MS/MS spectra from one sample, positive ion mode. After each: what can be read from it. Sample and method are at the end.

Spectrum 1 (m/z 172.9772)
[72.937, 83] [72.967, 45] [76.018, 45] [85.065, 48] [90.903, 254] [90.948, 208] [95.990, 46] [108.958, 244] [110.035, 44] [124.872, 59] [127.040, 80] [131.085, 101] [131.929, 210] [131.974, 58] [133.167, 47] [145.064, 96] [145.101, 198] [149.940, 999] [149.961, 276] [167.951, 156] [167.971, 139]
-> Reads as inorganic or metal-containing ion. Elutes at 35 s.

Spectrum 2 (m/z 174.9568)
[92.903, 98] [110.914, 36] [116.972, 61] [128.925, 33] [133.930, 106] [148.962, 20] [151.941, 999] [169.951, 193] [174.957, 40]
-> Reads as inorganic or metal-containing ion. Elutes at 39 s.

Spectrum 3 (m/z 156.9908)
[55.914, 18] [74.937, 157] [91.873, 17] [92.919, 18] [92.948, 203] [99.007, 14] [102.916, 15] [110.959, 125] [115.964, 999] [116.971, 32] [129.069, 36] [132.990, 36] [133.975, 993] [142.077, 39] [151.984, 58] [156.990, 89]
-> Reads as inorganic or metal-containing ion. Elutes at 40 s.

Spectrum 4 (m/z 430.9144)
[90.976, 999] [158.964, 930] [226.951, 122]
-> Probably not a sample metabolite as such: salt cluster ion, C6H6O12Na7+. Elutes at 41 s.

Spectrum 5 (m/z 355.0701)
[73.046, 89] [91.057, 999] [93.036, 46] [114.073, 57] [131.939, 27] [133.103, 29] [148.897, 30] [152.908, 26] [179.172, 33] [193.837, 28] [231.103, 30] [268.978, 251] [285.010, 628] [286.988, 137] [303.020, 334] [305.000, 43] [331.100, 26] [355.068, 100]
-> Reads as siloxane background ion. Elutes at 60 s.

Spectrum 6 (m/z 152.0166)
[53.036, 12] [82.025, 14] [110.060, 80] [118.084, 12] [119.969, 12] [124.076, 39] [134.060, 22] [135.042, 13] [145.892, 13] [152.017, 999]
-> Best ion formula, uncertain: C7H6NOS+. Elutes at 119 s.

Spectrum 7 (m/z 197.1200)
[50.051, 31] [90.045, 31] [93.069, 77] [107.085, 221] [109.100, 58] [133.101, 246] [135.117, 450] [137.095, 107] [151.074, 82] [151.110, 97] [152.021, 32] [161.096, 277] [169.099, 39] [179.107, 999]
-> Likely formula C11H16O3 ([M+H]+, ion C11H17O3+). Elutes at 136 s.
Assigned peaks: 107.085: C8H11+; 133.101: C10H13+; 135.117: C10H15+; 137.095: C9H13O+; 151.074: C9H11O2+; 161.096: C11H13O+; 179.107: C11H15O2+
Ranked candidates for C11H16O3 [M+H]+: Loliolide, CC1(C)CC(O)CC2(C)OC(=O)C=C12 0.29; none of these 0.71

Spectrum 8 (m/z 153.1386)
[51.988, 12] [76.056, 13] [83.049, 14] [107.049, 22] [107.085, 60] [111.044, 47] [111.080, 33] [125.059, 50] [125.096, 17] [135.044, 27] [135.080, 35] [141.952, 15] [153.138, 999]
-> Low-mass fragments fit 107.085 C8H11+. No confident formula. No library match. Elutes at 186 s.

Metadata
Acquired on: Q Exactive
Study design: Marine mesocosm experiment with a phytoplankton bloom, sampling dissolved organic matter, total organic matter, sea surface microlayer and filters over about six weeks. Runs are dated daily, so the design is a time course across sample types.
Run type: blank
Project: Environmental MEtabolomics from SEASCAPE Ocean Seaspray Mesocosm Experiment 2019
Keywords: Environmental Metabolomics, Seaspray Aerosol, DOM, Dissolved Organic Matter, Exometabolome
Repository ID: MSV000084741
